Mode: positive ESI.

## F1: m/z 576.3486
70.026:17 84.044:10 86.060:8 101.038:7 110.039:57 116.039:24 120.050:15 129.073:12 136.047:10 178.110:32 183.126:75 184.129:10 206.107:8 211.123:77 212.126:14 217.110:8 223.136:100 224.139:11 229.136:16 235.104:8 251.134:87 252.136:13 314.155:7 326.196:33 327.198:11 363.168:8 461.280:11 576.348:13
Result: Small ions: 86.060 C4H8NO+, 84.044 C4H6NO+. Formula: undetermined. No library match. RT 256 s.

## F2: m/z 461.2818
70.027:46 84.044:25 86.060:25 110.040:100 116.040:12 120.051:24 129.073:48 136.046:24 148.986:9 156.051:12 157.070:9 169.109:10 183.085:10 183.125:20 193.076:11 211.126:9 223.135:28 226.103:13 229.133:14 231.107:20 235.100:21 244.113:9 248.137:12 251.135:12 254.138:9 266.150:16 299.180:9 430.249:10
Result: Small ions: 86.060 C4H8NO+, 84.044 C4H6NO+. Formula: undetermined. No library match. RT 263 s.

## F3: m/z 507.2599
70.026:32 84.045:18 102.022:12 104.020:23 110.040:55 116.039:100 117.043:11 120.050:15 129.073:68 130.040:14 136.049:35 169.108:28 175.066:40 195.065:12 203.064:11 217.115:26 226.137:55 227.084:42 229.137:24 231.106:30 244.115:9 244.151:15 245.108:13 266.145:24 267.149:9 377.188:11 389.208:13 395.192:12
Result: Small ions: 169.108 C7H13N4O+, 130.040 C7H4N3+, 84.045 C4H6NO+. Formula: undetermined. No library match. RT 275 s.

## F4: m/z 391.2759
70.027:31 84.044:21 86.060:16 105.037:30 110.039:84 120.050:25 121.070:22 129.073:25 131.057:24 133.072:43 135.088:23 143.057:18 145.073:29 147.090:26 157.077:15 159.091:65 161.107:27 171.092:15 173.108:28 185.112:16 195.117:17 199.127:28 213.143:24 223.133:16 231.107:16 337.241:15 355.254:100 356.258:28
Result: Losses from the precursor: 2 H2O to 355.254. Small ions: 171.092 C11H11N2+, 161.107 C10H13N2+, 159.091 C10H11N2+, 86.060 C4H8NO+, 84.044 C4H6NO+. Formula: undetermined. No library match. RT 262 s.

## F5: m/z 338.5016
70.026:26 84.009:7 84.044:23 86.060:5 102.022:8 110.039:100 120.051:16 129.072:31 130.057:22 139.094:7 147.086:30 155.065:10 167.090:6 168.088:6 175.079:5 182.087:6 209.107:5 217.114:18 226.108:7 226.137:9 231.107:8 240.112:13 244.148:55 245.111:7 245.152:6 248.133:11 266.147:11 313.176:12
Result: Small ions: 86.060 C4H8NO+, 84.044 C4H6NO+, 84.009 C3H2NO2+. Formula: undetermined. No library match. RT 268 s.

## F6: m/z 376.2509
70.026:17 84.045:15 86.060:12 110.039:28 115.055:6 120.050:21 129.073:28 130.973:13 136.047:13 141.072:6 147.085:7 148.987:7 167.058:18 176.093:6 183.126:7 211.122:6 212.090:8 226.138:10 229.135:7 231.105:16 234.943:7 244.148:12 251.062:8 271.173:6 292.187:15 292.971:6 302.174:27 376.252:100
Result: Small ions: 115.055 C9H7+, 86.060 C4H8NO+, 84.045 C4H6NO+. Formula: undetermined. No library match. RT 269 s.

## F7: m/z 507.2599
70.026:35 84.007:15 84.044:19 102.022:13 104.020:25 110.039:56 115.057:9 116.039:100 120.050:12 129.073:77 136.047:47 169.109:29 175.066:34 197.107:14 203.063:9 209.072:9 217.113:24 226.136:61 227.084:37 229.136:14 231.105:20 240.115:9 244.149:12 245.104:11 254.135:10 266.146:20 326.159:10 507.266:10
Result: Small ions: 84.044 C4H6NO+. Formula: undetermined. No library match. RT 270 s.

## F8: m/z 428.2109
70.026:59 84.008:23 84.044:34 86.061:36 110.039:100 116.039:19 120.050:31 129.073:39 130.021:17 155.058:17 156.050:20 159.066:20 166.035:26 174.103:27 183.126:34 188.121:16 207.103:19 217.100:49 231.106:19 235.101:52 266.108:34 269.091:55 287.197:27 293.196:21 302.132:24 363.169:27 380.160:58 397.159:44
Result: Small ions: 84.044 C4H6NO+, 84.008 C3H2NO2+. Formula: undetermined. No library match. RT 262 s.

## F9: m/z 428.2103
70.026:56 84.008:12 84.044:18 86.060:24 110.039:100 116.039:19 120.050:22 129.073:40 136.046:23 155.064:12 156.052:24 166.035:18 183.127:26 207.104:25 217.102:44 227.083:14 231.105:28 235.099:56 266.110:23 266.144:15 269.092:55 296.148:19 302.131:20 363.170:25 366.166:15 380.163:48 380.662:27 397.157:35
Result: Small ions: 86.060 C4H8NO+, 84.044 C4H6NO+, 84.008 C3H2NO2+. Formula: undetermined. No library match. RT 261 s.

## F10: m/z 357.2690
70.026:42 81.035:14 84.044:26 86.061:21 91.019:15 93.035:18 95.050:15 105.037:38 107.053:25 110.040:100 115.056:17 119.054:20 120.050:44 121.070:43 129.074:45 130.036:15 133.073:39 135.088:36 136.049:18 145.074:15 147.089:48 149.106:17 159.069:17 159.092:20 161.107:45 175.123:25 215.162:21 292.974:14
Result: Small ions: 86.061 C4H8NO+, 84.044 C4H6NO+. Formula: undetermined. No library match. RT 258 s.

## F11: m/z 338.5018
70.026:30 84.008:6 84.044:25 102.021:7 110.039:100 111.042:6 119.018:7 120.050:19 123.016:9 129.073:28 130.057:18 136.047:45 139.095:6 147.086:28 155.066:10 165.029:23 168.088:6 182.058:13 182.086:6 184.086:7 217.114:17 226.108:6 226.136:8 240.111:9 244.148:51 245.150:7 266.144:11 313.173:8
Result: Small ions: 84.044 C4H6NO+, 84.008 C3H2NO2+. Formula: undetermined. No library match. RT 262 s.

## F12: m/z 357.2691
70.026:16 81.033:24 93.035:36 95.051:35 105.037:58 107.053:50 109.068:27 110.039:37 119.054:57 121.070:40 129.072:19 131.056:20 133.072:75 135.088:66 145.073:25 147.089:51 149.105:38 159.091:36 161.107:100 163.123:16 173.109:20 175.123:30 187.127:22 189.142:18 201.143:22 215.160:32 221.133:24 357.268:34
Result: Formula: undetermined. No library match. RT 257 s.

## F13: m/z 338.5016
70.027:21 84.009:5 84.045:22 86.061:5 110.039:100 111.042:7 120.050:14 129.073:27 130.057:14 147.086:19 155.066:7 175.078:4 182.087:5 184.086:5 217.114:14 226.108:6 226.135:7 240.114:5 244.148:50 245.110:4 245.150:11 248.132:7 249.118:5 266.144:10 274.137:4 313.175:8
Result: Small ions: 86.061 C4H8NO+, 84.009 C3H2NO2+. Formula: undetermined. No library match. RT 267 s.

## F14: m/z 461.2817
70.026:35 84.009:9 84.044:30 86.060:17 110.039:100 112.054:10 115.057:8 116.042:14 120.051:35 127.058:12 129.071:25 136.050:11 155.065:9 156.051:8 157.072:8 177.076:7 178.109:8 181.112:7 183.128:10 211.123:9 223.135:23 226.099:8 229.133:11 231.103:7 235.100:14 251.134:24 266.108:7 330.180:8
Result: Small ions: 86.060 C4H8NO+, 84.044 C4H6NO+. Formula: undetermined. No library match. RT 270 s.

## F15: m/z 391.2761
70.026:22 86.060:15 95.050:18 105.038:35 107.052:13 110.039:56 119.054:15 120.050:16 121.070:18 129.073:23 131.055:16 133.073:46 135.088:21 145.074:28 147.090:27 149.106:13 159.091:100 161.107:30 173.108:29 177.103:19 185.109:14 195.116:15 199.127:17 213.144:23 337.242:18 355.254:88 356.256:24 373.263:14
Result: Losses from the precursor: 2 H2O to 355.254. Small ions: 173.108 C11H13N2+, 161.107 C10H13N2+, 159.091 C10H11N2+, 86.060 C4H8NO+. Formula: undetermined. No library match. RT 260 s.

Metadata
Source: Paenibacillus
Acquired on: impact HD
Study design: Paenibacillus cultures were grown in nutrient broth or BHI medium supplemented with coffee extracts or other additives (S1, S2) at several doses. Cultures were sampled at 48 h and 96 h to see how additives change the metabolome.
Run details: medium: BHI; material: bacterial culture extract; time: 48 h
Project: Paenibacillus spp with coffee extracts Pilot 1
Tags: Paenibacillus, Coffee
